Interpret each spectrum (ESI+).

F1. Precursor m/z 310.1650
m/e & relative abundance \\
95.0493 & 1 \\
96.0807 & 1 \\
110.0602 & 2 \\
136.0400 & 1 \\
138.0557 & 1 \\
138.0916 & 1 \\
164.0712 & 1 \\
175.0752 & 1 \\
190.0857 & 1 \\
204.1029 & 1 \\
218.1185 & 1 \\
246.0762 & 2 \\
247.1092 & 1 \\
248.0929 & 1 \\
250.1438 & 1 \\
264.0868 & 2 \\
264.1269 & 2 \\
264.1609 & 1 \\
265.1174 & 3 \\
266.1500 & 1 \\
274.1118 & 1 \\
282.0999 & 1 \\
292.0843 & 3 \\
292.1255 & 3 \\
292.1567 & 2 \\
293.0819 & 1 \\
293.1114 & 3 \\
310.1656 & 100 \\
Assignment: Likely metal adduct ion. (p = 0.59). tR 87 s.

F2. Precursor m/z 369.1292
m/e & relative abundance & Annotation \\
110.0602 & 10 & C6H8NO+ \\
154.0503 & 9 & C7H8NO3+ \\
171.0811 & 9 & C12H11O+ \\
187.0757 & 9 & C12H11O2+ \\
189.0543 & 14 & C11H9O3+ \\
199.0752 & 9 & C13H11O2+ \\
203.0697 & 9 & C12H11O3+ \\
205.0857 & 10 & C12H13O3+ \\
213.0917 & 9 & C14H13O2+ \\
243.1034 & 11 &  \\
244.0977 & 12 & C14H14NO3+ \\
262.1089 & 16 &  \\
279.0897 & 9 &  \\
291.0994 & 13 &  \\
305.0729 & 9 &  \\
305.1115 & 29 & C12H19NO8+• \\
306.0985 & 19 & C15H16NO6+ (CH5NO2 lost) \\
309.1085 & 12 & C14H17N2O6+ (C2H4O2 lost) \\
323.0887 & 12 & C14H15N2O7+ (C2H6O lost) \\
323.1248 & 31 & C15H19N2O6+ (CH2O2 lost) \\
324.1094 & 12 &  \\
333.1088 & 48 & C16H17N2O6+ (2 H2O lost) \\
334.0957 & 23 &  \\
351.0798 & 18 &  \\
351.1190 & 83 & C16H19N2O7+ (H2O lost) \\
351.1576 & 12 &  \\
352.1045 & 26 &  \\
369.1295 & 100 & C16H21N2O8+ precursor \\
Assignment: Tentative composition C16H21N2O8+. This ion alone may not settle the call. (p = 0.75). tR 85 s.

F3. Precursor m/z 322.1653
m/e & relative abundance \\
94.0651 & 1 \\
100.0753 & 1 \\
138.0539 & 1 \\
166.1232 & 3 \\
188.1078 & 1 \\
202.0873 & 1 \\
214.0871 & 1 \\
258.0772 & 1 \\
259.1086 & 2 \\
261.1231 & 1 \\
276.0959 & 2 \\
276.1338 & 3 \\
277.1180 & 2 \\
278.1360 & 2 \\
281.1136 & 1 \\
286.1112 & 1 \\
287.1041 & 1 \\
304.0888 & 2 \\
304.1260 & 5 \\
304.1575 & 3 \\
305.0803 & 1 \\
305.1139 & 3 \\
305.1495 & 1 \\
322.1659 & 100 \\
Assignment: Tentative composition C17H24NO5+. A better scan would help confirm this. tR 84 s.

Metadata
Source given for the study: environmental samples
Mass spectrometer: Q Exactive
This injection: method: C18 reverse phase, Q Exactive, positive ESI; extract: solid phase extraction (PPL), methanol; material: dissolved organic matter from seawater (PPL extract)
Dataset: Lab ETNP 2017 and 2018
